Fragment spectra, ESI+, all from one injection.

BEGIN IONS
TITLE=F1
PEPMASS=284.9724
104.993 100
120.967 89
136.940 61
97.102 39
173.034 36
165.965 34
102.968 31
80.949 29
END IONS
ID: Reads as inorganic or metal-containing ion. (p = 0.65). It comes off at 553 s. Collision energy 30.

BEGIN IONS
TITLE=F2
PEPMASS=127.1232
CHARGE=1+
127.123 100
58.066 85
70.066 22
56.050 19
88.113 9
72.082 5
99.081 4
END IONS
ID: Ion C7H15N2+, likely [M+H]+ of C7H14N2; structure open. (p = 0.71). It comes off at 554 s. Collision energy 30.
Peak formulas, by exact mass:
m/z 56.050 C3H6N+
m/z 58.066 C3H8N+
m/z 70.066 C4H8N+
m/z 72.082 C4H10N+
m/z 88.113 C5H14N+
m/z 127.123 C7H15N2+ (precursor)

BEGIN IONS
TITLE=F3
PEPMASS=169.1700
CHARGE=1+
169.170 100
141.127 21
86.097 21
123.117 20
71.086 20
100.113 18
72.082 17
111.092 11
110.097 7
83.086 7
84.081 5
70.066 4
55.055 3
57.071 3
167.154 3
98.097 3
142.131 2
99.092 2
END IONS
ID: Ion formula probably C10H21N2+. (p = 0.56). It comes off at 554 s. Collision energy 30.
Peak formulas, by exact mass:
m/z 55.055 C4H7+
m/z 57.071 C4H9+
m/z 70.066 C4H8N+
m/z 71.086 C5H11+
m/z 72.082 C4H10N+
m/z 83.086 C6H11+
m/z 84.081 C5H10N+
m/z 86.097 C5H12N+
m/z 98.097 C6H12N+
m/z 99.092 C5H11N2+
m/z 100.113 C6H14N+
m/z 110.097 C7H12N+
m/z 111.092 C6H11N2+
m/z 123.117 C9H15+
m/z 169.170 C10H21N2+ (precursor)

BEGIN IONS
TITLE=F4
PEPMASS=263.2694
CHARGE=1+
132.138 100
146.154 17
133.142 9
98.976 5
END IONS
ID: Ion C14H35N2O2+, likely [2M+H]+ of C7H17NO; structure open. Likely class: Organonitrogen compounds. This ion alone may not settle the call. (p = 0.73). It comes off at 554 s. Collision energy 30.
Peak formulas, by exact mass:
m/z 132.138 C7H18NO+
m/z 146.154 C8H20NO+

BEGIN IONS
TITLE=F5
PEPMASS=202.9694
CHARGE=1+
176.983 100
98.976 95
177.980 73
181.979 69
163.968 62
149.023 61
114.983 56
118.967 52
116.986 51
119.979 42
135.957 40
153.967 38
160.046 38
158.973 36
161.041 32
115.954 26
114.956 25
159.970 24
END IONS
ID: Reads as inorganic or metal-containing ion. (p = 0.80) The spectrum may be mixed. It comes off at 554 s. Collision energy 30.

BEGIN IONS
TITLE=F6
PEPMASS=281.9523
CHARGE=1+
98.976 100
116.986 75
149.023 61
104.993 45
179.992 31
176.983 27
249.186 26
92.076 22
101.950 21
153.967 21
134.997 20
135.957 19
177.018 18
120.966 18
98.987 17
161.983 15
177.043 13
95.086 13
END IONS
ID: No confident match or formula. The spectrum may be mixed. It comes off at 554 s. Collision energy 30.

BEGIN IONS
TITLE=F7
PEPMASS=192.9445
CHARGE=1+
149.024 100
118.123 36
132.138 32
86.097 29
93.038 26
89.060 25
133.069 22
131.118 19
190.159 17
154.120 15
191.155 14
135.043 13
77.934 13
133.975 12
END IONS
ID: No annotation. It comes off at 554 s. Collision energy 30.

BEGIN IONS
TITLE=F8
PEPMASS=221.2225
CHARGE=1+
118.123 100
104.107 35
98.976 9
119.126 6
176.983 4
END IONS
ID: Fragments with one fitting formula: 118.123 C6H16NO+, 104.107 C5H14NO+. Commonly read as 104.107 (choline), though other structures fit. It comes off at 555 s. Collision energy 30.

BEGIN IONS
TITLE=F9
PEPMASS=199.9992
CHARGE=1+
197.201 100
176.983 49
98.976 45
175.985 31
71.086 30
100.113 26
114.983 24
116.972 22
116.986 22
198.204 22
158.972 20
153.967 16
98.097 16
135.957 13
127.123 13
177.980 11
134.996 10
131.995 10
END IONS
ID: Unknown. The spectrum may be mixed. It comes off at 556 s. Collision energy 30.

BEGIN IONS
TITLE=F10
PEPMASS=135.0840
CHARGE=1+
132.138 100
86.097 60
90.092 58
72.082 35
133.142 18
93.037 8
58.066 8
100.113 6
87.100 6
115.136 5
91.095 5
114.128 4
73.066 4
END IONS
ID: Fragments with one fitting formula: 72.082 C4H10N+. It comes off at 557 s. Collision energy 30.

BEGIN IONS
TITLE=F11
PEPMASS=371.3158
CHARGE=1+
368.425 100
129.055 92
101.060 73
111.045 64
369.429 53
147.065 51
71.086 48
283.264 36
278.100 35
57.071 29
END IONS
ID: The ion is C22H43O4+. Likely class: Fatty Acyls. (p = 1.00). It comes off at 558 s. Collision energy 30.
Peak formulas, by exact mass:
m/z 57.071 C4H9+
m/z 71.086 C5H11+
m/z 101.060 C5H9O2+
m/z 111.045 C6H7O2+
m/z 129.055 C6H9O3+
m/z 283.264 C18H35O2+

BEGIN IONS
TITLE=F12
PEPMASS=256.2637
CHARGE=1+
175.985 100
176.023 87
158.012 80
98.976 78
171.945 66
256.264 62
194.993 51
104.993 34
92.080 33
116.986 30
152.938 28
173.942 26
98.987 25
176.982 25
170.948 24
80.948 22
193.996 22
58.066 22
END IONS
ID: Unknown. It comes off at 558 s. Collision energy 30.

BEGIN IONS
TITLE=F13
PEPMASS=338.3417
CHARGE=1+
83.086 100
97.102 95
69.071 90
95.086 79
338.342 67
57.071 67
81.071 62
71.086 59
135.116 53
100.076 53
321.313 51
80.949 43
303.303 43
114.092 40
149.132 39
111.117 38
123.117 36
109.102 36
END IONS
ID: Likely the lipid FA 22:1 amide (C22H43NO, [M+H]+). (p = 0.80). It comes off at 559 s. Collision energy 30.
Peak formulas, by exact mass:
m/z 57.071 C4H9+
m/z 69.071 C5H9+
m/z 71.086 C5H11+
m/z 81.071 C6H9+
m/z 83.086 C6H11+
m/z 95.086 C7H11+
m/z 97.102 C7H13+
m/z 100.076 C5H10NO+
m/z 109.102 C8H13+
m/z 111.117 C8H15+
m/z 114.092 C6H12NO+
m/z 123.117 C9H15+
m/z 149.132 C11H17+
m/z 338.342 C22H44NO+ (precursor)

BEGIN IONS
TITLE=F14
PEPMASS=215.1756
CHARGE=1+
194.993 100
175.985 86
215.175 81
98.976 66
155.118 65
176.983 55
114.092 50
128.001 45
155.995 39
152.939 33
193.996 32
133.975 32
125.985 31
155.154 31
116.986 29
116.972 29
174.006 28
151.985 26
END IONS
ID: Ion formula probably C11H23N2O2+. This spectrum alone may not be enough to confirm it. Some main peaks are unassigned, so the spectrum may be mixed. It comes off at 559 s. Collision energy 30.

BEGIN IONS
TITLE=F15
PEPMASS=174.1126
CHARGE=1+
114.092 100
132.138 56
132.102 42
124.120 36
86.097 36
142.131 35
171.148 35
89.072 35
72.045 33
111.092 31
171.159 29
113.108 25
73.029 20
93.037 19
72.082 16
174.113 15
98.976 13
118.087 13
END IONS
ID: Ion C8H16NO3+, likely [M+H]+ of C8H15NO3; structure open. It comes off at 560 s. Collision energy 30.

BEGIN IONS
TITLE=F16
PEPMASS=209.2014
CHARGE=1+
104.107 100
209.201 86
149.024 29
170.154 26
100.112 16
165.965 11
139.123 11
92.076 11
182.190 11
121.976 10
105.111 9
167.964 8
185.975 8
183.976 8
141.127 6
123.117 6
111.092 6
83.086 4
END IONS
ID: Ion formula probably C13H25N2+. This spectrum alone may not be enough to confirm it. Some main peaks are unassigned, so the spectrum may be mixed. It comes off at 561 s. Collision energy 30.

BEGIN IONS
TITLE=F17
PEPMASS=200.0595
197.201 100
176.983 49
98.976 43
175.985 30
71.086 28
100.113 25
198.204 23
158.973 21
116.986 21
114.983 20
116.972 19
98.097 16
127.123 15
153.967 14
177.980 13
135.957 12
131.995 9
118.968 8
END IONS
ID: Unassigned. The spectrum may be mixed. It comes off at 561 s. Collision energy 30.

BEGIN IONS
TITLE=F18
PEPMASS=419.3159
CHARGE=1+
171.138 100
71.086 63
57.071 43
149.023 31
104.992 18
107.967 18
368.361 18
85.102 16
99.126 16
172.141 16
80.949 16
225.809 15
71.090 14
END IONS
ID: Ion C26H43O4+, likely [M+H]+ of C26H42O4; structure open. Likely class: Benzene and substituted derivatives. (p = 0.87). It comes off at 563 s. Collision energy 30.
Peak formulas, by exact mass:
m/z 57.071 C4H9+
m/z 71.086 C5H11+
m/z 85.102 C6H13+
m/z 149.023 C8H5O3+
m/z 171.138 C10H19O2+
Structure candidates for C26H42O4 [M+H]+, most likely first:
Octyl decyl phthalate, CCCCCCCCCCOC(=O)c1ccccc1C(=O)OCCCCCCCC: 6%
Diisononyl phthalate, CC(C)CCCCCCOC(=O)c1ccccc1C(=O)OCCCCCCC(C)C: 4%
something else: 90%

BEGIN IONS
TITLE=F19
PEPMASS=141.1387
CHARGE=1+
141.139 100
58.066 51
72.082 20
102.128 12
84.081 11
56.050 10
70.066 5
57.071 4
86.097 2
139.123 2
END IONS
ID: Ion C8H17N2+, likely [M+H]+ of C8H16N2; structure open. (p = 0.72). It comes off at 564 s. Collision energy 30.
Peak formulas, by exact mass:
m/z 56.050 C3H6N+
m/z 57.071 C4H9+
m/z 58.066 C3H8N+
m/z 70.066 C4H8N+
m/z 72.082 C4H10N+
m/z 84.081 C5H10N+
m/z 86.097 C5H12N+
m/z 102.128 C6H16N+
m/z 141.139 C8H17N2+ (precursor)

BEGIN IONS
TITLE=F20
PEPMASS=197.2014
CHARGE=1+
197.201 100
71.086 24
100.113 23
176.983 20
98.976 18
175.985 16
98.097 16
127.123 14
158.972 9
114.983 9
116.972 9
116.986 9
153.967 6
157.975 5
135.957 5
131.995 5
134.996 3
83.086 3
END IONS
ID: Ion formula probably C12H25N2+. This spectrum alone may not be enough to confirm it. It comes off at 564 s. Collision energy 30.

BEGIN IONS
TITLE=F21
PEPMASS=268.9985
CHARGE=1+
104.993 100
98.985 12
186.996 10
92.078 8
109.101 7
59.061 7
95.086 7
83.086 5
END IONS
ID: Reads as salt cluster ion (C6H9O6Na4+). (p = 0.97). It comes off at 564 s. Collision energy 30.

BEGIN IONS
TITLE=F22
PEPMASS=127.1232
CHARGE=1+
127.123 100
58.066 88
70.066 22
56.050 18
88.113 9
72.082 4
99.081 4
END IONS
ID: Ion C7H15N2+, likely [M+H]+ of C7H14N2; structure open. (p = 0.71). It comes off at 566 s. Collision energy 30.
Peak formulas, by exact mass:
m/z 56.050 C3H6N+
m/z 58.066 C3H8N+
m/z 70.066 C4H8N+
m/z 72.082 C4H10N+
m/z 88.113 C5H14N+
m/z 127.123 C7H15N2+ (precursor)

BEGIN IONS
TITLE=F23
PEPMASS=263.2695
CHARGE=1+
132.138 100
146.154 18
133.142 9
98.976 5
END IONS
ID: Ion C14H35N2O2+, likely [2M+H]+ of C7H17NO; structure open. Likely class: Organonitrogen compounds. This ion alone may not settle the call. (p = 0.73). It comes off at 566 s. Collision energy 30.
Peak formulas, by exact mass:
m/z 132.138 C7H18NO+
m/z 146.154 C8H20NO+

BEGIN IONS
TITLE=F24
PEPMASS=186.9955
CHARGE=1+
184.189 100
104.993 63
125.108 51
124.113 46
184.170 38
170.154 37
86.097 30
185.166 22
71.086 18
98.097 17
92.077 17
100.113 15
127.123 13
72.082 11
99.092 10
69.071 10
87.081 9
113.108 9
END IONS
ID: Unassigned. It comes off at 566 s. Collision energy 30.

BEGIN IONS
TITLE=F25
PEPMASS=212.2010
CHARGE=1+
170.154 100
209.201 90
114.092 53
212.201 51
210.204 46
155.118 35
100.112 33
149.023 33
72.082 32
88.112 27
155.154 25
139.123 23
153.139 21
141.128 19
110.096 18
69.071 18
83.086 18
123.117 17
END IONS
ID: Ion C13H26NO+, likely [M+H]+ of C13H25NO; structure open. It comes off at 567 s. Collision energy 30.

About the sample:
Organism: Homo sapiens
MS platform: Thermo Q Exactive Orbitrap
Study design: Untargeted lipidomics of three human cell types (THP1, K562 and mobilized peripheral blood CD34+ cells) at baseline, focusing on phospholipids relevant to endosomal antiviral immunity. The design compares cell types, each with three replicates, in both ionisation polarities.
Sample metadata: strain: K562; material: cultured cells; genotype: IFITM3 overexpression; chromatography: Reversed phase; ACQUITY UPLC HSS T3 (150 x 2.1mm,1.8um); group: K562 Oe-IFITM3
Data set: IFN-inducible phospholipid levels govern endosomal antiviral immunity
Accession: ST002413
